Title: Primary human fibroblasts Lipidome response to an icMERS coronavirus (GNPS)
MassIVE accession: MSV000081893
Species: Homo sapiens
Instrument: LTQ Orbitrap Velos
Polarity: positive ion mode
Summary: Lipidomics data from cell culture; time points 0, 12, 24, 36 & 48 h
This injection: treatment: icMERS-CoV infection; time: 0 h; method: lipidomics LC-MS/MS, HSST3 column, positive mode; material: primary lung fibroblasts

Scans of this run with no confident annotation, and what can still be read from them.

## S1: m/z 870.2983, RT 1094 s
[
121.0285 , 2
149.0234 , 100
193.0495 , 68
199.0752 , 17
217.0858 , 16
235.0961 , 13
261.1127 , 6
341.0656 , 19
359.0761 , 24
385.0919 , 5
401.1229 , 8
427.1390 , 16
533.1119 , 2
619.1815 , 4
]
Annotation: Best ion formula, uncertain: C46H48NO16+. (p = 0.66).
Assigned peaks: m/z 619.1815 C33H31O12+; m/z 427.1390 C23H23O8+; m/z 401.1229 C21H21O8+; m/z 385.0919 C20H17O8+; m/z 359.0761 C18H15O8+; m/z 341.0656 C18H13O7+; m/z 261.1127 C15H17O4+; m/z 235.0961 C13H15O4+; m/z 217.0858 C13H13O3+; m/z 199.0752 C13H11O2+; m/z 193.0495 C10H9O4+; m/z 149.0234 C8H5O3+

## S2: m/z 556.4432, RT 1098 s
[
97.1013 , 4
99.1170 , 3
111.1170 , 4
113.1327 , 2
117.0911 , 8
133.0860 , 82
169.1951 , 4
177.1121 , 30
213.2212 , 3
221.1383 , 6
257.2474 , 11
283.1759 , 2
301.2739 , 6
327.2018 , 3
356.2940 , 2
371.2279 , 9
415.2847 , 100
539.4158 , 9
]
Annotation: Ion formula C28H62NO9+; adduct and structure open. Likely class: Organooxygen compounds. (p = 1.00).
Assigned peaks: m/z 539.4158 C28H59O9+; m/z 371.2279 C16H35O9+; m/z 301.2739 C18H37O3+; m/z 257.2474 C16H33O2+; m/z 221.1383 C10H21O5+; m/z 177.1121 C8H17O4+; m/z 133.0860 C6H13O3+; m/z 117.0911 C6H13O2+

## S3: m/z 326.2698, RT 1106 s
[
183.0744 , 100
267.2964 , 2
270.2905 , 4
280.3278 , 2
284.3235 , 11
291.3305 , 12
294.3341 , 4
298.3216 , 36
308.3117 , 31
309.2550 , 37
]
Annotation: Best ion formula, uncertain: C19H36NO3+. A better scan would help confirm this. Some main peaks are unassigned, so the spectrum may be mixed.
